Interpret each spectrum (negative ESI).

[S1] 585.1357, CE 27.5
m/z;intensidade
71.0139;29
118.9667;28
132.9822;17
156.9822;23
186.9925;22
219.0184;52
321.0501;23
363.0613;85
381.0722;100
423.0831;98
Mass differences fit C6H10O5 to 423.0831. Fragments with one fitting formula: 71.0139 C3H3O2-.

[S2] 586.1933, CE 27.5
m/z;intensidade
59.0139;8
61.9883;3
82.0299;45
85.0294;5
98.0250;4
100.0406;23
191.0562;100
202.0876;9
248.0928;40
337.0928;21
Formula candidates: C29H32NO12- 0.75. Top candidate: [M-H]- of C29H33NO12. Assuming C29H32NO12-: assigned ions: 337.0928 C16H17O8-, 248.0928 C13H14NO4-, 202.0876 C12H12NO2-, 191.0562 C7H11O6-, 100.0406 C4H6NO2-, 85.0294 C4H5O2-, 82.0299 C4H4NO-, 59.0139 C2H3O2-.

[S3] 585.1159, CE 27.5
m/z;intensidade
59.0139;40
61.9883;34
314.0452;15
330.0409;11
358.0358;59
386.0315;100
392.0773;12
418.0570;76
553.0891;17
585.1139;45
Mass differences fit CH4O to 553.0891. Fragments with one fitting formula: 59.0139 C2H3O2-.

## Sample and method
Source given for the study: Aconitum carmichaelii
Instrument: Q Exactive
Dataset: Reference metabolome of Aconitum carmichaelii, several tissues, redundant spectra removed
